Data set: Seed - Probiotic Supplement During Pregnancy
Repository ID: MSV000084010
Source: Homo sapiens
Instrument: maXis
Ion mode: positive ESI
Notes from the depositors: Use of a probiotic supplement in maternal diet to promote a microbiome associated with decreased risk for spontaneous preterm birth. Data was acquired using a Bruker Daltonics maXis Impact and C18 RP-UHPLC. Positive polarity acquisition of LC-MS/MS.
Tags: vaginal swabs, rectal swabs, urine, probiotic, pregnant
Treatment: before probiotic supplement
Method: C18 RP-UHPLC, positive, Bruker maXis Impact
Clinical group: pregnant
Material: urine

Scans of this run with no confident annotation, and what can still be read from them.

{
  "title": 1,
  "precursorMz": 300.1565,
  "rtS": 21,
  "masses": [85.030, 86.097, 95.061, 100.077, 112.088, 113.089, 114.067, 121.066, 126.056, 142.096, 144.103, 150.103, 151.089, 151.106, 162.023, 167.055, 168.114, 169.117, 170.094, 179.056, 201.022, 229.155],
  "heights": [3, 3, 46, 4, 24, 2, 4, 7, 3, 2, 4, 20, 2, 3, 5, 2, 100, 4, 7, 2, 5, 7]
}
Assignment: Likely formula C13H21N3O5 ([M+H]+, ion C13H22N3O5+).
Annotated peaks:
95.061 C5H7N2+
112.088 C5H10N3+
114.067 C4H8N3O+
121.066 C8H9O+
144.103 C7H14NO2+
150.103 C8H12N3+
168.114 C8H14N3O+
170.094 C7H12N3O2+
229.155 C11H21N2O3+ (loss of C2HNO2)
Chance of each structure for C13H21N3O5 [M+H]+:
CCC(=O)NCCc1cn(C2OC(CO)C(O)C2O)cn1: 0.35
none of these: 0.65

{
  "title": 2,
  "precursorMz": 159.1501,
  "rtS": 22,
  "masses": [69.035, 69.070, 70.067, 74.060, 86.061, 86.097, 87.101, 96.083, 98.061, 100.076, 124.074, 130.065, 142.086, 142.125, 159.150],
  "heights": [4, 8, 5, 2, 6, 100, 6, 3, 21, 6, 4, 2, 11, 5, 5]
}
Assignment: Tentative formulas, best first: C8H19N2O+ (51% of fragment height). The first would be C8H18N2O as [M+H]+. If C8H19N2O+: assigned ions: 100.076 C5H10NO+, 86.097 C5H12N+, 86.061 C4H8NO+, 69.070 C5H9+. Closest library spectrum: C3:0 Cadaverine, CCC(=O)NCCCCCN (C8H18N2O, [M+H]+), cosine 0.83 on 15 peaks; too weak to name it.

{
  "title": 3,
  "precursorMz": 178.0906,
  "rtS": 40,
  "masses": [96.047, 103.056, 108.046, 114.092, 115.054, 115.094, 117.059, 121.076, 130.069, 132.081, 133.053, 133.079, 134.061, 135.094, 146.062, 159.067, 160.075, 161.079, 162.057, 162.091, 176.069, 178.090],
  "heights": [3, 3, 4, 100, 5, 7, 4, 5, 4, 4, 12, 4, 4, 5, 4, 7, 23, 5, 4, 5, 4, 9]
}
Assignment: Likely formula C7H15NO2S ([M+H]+, ion C7H16NO2S+).
Annotated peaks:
114.092 C6H12NO+ (loss of CH4OS)
178.090 C7H16NO2S+ (precursor)

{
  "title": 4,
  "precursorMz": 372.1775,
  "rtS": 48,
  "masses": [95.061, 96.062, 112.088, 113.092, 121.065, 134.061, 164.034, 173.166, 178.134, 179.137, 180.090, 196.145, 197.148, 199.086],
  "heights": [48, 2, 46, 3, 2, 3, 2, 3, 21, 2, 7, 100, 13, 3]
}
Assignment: Neutral losses: C6H8O6 to 196.145. Small ions: 95.061 C5H7N2+. Tentative formulas, best first: C16H26N3O7+ (79% of fragment height). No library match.

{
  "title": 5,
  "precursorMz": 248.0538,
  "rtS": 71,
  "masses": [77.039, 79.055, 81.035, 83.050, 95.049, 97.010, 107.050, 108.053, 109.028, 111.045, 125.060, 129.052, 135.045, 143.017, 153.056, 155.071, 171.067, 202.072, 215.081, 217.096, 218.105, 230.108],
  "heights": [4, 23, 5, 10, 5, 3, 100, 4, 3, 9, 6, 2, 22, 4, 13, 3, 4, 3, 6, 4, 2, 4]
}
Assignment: Likely formula C10H11NO5 ([M+Na]+, ion C10H11NNaO5+). Class: Carboxylic acids and derivatives. This ion alone may not settle the call.
Annotated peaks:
79.055 C6H7+
81.035 C5H5O+
83.050 C5H7O+
95.049 C6H7O+
107.050 C7H7O+
111.045 C6H7O2+
125.060 C7H9O2+
135.045 C8H7O2+
153.056 C8H9O3+ (loss of C2H2NNaO2)
171.067 C8H11O4+ (loss of C2NNaO)

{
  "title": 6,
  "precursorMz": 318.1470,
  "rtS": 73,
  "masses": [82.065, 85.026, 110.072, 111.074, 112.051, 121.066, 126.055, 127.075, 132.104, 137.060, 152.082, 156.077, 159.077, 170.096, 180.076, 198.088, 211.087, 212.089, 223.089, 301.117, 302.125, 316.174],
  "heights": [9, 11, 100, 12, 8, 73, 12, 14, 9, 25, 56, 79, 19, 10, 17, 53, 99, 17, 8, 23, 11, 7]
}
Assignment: Likely formula C16H19N3O4 ([M+H]+, ion C16H20N3O4+).
Annotated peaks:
110.072 C5H8N3+
112.051 C4H6N3O+
121.066 C8H9O+
126.055 C6H8NO2+
127.075 C7H11O2+
137.060 C8H9O2+
152.082 C7H10N3O+
156.077 C6H10N3O2+
159.077 C6H11N2O3+
198.088 C8H12N3O3+
211.087 C13H11N2O+
223.089 C14H11N2O+ (loss of C2H9NO3)

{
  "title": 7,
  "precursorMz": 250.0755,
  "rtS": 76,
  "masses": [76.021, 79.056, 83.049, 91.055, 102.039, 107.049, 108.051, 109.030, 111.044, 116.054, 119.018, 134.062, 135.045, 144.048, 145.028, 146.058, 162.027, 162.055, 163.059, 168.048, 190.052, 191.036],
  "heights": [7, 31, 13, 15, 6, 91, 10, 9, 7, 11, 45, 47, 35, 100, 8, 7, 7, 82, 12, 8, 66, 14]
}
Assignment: Ion formula probably C9H16NO5S+.
Annotated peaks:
76.021 C2H6NS+
83.049 C5H7O+
91.055 C7H7+
107.049 C7H7O+
109.030 C6H5O2+
111.044 C6H7O2+
116.054 C5H10NS+
119.018 C4H7O2S+
134.062 C8H8NO+
135.045 C8H7O2+
144.048 C6H10NOS+
145.028 C9H5O2+
162.055 C9H8NO2+ (loss of H8O3S)
168.048 C8H10NOS+ (loss of CH6O4)
Chance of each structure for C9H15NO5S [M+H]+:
CC(=O)NC(CSCC(C)C(=O)O)C(=O)O: 0.39
none of these: 0.61

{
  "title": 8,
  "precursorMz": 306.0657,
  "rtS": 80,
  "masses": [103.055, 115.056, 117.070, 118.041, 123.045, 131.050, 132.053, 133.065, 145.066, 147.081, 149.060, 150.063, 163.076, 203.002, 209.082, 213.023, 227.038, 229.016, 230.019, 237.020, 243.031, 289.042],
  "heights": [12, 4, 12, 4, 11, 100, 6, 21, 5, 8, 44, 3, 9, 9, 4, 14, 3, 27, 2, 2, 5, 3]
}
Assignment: Ion formula probably C11H16NO7S+.
Annotated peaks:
103.055 C8H7+
117.070 C9H9+
123.045 C7H7O2+
131.050 C9H7O+
133.065 C9H9O+
145.066 C10H9O+
147.081 C10H11O+
149.060 C9H9O2+
163.076 C10H11O2+
203.002 C7H7O5S+
213.023 C9H9O4S+ (loss of C2H7NO3)
Chance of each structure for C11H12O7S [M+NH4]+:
O=C1CCC(Cc2ccc(O)c(OS(=O)(=O)O)c2)O1: 0.08
O=C1CCC(Cc2ccc(OS(=O)(=O)O)c(O)c2)O1: 0.04
none of these: 0.88

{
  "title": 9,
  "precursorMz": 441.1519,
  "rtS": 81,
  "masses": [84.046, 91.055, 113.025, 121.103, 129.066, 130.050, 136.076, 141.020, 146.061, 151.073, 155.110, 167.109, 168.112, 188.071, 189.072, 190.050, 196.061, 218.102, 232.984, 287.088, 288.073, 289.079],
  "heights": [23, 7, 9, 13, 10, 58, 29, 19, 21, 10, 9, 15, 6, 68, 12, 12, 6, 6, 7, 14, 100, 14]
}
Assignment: Ion formula probably C19H25N2O10+. Class: Carboxylic acids and derivatives.
Annotated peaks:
84.046 C4H6NO+
91.055 C7H7+
129.066 C5H9N2O2+
130.050 C5H8NO3+
136.076 C8H10NO+
141.020 C6H5O4+
146.061 C9H8NO+
188.071 C11H10NO2+
190.050 C10H8NO3+
196.061 C9H10NO4+
287.088 C11H15N2O7+
288.073 C11H14NO8+

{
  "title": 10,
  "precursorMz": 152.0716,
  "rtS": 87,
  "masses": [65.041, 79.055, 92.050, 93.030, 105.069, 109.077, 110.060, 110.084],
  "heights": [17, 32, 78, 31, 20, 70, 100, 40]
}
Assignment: Likely formula C8H9NO2 ([M+H]+, ion C8H10NO2+).

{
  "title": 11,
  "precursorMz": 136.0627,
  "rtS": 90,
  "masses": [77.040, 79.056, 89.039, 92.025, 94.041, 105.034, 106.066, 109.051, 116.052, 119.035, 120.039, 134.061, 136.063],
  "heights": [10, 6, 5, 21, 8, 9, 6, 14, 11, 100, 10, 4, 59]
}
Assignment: Ion formula probably C5H6N5+. This spectrum alone may not be enough to confirm it.
Annotated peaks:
92.025 C4H2N3+ (loss of CH4N2)
94.041 C4H4N3+ (loss of CH2N2)
109.051 C4H5N4+ (loss of HCN)
119.035 C5H3N4+ (loss of NH3)

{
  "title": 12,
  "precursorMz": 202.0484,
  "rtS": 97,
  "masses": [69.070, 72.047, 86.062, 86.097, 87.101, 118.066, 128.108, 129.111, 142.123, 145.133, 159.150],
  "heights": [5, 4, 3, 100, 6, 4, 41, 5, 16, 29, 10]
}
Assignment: Ion formula C9H9NNaO3+; adduct and structure open. This ion alone may not settle the call. Some main peaks are unassigned, so the spectrum may be mixed.

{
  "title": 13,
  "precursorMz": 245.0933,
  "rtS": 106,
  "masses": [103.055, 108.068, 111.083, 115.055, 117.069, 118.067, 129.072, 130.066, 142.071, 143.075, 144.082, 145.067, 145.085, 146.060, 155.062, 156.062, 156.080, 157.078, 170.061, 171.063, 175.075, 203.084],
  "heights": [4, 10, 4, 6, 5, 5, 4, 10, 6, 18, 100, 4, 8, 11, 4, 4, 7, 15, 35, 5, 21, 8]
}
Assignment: Neutral losses: C2H5NO2 to 170.061. Tentative formulas, best first: C13H13N2O3+ (43% of fragment height). The first would be C13H12N2O3 as [M+H]+. If C13H13N2O3+: fragments: 175.075 C11H11O2+, 170.061 C11H8NO+, 144.082 C10H10N+, 130.066 C9H8N+, 118.067 C8H8N+, 115.055 C9H7+, 103.055 C8H7+. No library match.

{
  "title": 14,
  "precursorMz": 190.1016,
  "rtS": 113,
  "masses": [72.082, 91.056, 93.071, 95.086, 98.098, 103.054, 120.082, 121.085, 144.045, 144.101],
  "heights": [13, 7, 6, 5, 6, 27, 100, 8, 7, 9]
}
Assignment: Small ions: 95.086 C7H11+. Formula: undetermined. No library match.

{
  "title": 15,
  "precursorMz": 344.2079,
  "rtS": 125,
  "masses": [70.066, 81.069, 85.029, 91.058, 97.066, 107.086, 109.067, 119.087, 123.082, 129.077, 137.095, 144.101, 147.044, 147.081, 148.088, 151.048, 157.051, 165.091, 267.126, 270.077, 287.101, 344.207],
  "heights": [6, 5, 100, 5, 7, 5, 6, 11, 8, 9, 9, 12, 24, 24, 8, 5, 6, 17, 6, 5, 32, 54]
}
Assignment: Ion formula C17H30NO6+; adduct and structure open. Class: Fatty Acyls. A better scan would help confirm this.
Annotated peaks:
70.066 C4H8N+
85.029 C4H5O2+
97.066 C6H9O+
107.086 C8H11+
147.081 C10H11O+
165.091 C10H13O2+
344.207 C17H30NO6+ (precursor)

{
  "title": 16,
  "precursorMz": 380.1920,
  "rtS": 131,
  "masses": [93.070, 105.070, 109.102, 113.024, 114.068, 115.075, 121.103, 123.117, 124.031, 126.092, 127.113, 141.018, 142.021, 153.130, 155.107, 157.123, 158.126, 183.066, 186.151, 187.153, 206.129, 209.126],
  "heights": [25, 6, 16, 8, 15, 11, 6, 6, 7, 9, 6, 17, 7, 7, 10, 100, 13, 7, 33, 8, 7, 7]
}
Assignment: Ion formula C16H30NO9+; adduct and structure open. A better scan would help confirm this.
Annotated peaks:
93.070 C7H9+
105.070 C8H9+
109.102 C8H13+
113.024 C5H5O3+
121.103 C9H13+
123.117 C9H15+
127.113 C8H15O+
141.018 C6H5O4+
155.107 C9H15O2+
157.123 C9H17O2+
183.066 C9H11O4+
186.151 C10H20NO2+

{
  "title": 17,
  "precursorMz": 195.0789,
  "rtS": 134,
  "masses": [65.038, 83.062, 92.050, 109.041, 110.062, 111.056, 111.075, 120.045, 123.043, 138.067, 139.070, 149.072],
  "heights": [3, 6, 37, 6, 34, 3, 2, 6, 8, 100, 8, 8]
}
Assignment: Small ions: 92.050 C6H6N+, 83.062 C4H7N2+. Formula: undetermined. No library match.

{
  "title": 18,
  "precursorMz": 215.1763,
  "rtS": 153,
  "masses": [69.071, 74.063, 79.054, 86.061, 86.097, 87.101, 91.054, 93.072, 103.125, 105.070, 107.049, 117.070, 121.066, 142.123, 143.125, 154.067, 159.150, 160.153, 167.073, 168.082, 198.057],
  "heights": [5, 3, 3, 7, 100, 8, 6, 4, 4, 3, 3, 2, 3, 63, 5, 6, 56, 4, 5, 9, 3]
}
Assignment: Likely N-[5-(propanoylamino)pentyl]propanamide, CCC(=O)NCCCCCNC(=O)CC (C11H22N2O2, [M+H]+). Class: Carboxylic acids and derivatives.
Annotated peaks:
69.071 C5H9+
86.061 C4H8NO+
86.097 C5H12N+
91.054 C7H7+
142.123 C8H16NO+ (loss of C3H7NO)
159.150 C8H19N2O+ (loss of C3H4O)
Chance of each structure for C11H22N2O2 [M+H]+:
N-[5-(propanoylamino)pentyl]propanamide, CCC(=O)NCCCCCNC(=O)CC: 0.72
none of these: 0.28

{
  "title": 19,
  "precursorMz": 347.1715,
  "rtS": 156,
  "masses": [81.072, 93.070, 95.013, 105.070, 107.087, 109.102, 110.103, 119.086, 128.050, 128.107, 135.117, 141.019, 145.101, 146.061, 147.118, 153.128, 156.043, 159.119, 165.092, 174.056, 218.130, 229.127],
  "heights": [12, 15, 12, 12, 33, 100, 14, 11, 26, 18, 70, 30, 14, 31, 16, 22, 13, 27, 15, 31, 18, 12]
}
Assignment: Neutral losses: C5H7NO3 to 218.130. Small ions: 147.118 C11H15+, 145.101 C11H13+, 135.117 C10H15+, 128.050 C9H6N+, 119.086 C9H11+, 109.102 C8H13+, 105.070 C8H9+, 95.013 C5H3O2+, 93.070 C7H9+. Formula: undetermined. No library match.

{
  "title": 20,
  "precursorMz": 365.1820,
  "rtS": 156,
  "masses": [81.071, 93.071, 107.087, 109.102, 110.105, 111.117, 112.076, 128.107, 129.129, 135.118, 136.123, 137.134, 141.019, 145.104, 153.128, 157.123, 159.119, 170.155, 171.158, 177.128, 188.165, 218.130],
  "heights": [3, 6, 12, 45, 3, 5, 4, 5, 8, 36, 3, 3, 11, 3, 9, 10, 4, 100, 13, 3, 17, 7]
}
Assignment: Ion formula probably C16H29O9+. Some main peaks are unassigned, so the spectrum may be mixed.

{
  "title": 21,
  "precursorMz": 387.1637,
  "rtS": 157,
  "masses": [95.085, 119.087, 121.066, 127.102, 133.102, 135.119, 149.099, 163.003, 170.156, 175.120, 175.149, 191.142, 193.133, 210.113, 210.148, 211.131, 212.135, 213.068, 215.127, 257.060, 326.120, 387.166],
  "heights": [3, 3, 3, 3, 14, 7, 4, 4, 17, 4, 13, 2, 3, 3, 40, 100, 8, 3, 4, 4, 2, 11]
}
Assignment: Ion formula probably C16H28NaO9+.
Annotated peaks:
133.102 C10H13+
175.149 C13H19+
211.131 C10H20NaO3+
215.127 C9H20NaO4+
387.166 C16H28NaO9+ (precursor)

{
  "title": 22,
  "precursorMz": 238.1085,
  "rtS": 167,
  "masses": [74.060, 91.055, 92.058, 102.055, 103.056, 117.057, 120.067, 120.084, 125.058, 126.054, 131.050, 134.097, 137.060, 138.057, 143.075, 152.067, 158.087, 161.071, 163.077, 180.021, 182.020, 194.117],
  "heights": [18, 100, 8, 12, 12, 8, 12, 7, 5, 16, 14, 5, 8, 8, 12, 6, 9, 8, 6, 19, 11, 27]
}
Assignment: Likely formula C12H15NO4 ([M+H]+, ion C12H16NO4+). Class: Carboxylic acids and derivatives.
Annotated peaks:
74.060 C3H8NO+
91.055 C7H7+
102.055 C4H8NO2+
131.050 C9H7O+
134.097 C9H12N+
137.060 C8H9O2+
143.075 C10H9N+•
163.077 C10H11O2+ (loss of C2H5NO2)
